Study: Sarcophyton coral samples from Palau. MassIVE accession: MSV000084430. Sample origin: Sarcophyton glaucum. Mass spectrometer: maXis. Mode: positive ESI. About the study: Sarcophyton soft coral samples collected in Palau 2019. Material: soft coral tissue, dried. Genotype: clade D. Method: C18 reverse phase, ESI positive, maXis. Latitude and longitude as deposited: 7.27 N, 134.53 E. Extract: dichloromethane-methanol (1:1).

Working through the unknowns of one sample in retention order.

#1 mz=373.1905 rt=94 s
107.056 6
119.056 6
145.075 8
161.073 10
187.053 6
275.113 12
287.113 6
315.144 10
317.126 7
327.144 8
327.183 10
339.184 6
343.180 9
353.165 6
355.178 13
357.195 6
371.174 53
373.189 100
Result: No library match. Formula: undetermined. Mass differences fit H2O to 355.178, CH2O to 343.180.

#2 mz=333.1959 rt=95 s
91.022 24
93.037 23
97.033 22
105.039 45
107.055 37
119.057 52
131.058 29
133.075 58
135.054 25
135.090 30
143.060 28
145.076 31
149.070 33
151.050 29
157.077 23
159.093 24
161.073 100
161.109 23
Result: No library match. Formula: undetermined.

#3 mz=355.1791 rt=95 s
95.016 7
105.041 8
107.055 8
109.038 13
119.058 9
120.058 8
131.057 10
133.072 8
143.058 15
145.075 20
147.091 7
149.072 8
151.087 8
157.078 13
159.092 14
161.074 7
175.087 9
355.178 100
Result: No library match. Formula: undetermined. Fragments with one fitting formula: 151.087 C8H11N2O+.

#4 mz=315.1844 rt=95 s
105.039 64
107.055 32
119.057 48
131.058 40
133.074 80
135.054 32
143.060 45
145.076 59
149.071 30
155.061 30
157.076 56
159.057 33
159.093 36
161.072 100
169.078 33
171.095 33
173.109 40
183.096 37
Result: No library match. Formula: undetermined.

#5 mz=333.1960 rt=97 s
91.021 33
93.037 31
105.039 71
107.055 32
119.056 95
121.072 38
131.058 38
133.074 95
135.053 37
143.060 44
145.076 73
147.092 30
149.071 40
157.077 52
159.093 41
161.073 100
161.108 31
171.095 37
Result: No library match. Formula: undetermined. Fragments with one fitting formula: 161.108 C10H13N2+.

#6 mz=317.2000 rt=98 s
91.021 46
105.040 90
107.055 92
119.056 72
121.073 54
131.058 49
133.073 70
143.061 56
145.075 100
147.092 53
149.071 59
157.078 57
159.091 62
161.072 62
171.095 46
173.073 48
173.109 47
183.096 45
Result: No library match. Formula: undetermined.

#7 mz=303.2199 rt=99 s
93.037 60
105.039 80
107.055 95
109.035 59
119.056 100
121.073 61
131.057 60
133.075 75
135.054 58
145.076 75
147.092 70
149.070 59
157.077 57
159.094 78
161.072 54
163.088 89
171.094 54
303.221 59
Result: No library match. Formula: undetermined.

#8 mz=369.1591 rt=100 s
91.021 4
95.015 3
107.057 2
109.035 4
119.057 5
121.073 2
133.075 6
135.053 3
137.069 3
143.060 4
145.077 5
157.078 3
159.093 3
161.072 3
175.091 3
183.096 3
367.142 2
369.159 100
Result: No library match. Formula: undetermined.

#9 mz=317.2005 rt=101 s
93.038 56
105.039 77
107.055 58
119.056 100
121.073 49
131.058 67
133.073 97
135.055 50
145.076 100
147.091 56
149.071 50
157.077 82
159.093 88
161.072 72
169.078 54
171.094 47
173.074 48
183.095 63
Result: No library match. Formula: undetermined.

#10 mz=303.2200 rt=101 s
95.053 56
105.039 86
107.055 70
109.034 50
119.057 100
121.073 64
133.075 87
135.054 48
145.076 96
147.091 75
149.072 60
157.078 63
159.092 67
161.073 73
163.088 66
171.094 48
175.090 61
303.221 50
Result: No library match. Formula: undetermined.

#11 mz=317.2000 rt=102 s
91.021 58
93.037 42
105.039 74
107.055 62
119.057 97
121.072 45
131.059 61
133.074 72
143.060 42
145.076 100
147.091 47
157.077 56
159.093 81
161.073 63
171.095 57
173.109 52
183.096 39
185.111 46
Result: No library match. Formula: undetermined.

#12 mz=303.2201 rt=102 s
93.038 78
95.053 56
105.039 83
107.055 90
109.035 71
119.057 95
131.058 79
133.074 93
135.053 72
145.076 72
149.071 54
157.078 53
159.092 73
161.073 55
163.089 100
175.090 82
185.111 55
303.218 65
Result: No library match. Formula: undetermined.

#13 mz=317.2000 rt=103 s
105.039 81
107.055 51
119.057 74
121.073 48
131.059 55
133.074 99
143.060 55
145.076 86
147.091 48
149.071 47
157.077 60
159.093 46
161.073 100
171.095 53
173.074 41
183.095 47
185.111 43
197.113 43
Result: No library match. Formula: undetermined.

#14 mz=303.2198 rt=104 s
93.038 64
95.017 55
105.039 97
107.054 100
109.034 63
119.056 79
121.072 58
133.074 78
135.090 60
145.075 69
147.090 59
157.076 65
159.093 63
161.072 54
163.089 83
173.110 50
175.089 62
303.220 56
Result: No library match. Formula: undetermined.

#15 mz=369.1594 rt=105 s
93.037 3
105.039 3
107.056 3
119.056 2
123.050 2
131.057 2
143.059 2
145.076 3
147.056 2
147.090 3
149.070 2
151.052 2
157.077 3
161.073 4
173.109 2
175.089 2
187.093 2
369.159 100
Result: Best ion formula, uncertain: C16H25N4O4S+.

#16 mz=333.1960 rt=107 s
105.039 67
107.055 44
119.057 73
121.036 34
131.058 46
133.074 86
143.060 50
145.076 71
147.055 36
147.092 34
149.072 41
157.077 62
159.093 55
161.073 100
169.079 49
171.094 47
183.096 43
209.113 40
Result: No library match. Formula: undetermined.

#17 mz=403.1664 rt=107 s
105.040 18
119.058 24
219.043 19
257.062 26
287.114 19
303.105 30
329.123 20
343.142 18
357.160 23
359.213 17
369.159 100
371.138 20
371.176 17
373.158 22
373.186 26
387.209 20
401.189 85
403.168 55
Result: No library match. Formula: undetermined. Mass differences fit CH2O2 to 357.160.

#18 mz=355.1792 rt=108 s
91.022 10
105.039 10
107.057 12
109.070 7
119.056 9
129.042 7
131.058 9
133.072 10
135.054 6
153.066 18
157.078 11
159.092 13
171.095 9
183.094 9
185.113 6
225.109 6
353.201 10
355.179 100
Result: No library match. Formula: undetermined. Fragments with one fitting formula: 153.066 C7H9N2O2+.

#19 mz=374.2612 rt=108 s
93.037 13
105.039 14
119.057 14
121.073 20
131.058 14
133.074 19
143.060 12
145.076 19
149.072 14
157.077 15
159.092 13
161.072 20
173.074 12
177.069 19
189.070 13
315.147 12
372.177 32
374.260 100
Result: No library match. Formula: undetermined.

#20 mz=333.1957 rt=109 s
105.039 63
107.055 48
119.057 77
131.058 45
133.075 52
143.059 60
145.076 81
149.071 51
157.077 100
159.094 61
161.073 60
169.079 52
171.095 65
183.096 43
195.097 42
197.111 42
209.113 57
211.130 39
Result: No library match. Formula: undetermined.

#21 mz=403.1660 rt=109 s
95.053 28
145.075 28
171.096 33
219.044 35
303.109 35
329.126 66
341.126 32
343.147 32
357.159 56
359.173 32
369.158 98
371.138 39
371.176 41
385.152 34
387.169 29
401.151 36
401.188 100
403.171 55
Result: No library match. Formula: undetermined. Mass differences fit CH4O to 371.138, CH2O2 to 357.159.

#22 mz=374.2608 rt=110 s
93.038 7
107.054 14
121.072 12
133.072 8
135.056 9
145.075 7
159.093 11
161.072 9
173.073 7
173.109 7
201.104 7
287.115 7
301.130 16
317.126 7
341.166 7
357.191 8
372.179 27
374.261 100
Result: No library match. Formula: undetermined.

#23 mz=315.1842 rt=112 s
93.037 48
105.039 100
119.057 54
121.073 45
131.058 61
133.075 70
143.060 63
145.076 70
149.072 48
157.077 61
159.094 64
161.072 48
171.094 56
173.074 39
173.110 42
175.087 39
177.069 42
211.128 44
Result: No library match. Formula: undetermined.

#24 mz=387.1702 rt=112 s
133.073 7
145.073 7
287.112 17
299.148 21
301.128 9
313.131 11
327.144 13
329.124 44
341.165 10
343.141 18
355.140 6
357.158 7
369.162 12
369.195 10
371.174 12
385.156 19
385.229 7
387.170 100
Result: Best ion formula, uncertain: C24H23N2O3+. A better scan would help confirm this.

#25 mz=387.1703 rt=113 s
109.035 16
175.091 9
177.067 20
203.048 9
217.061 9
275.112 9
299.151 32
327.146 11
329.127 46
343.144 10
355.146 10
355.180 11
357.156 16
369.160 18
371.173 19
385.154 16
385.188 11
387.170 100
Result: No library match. Formula: undetermined.
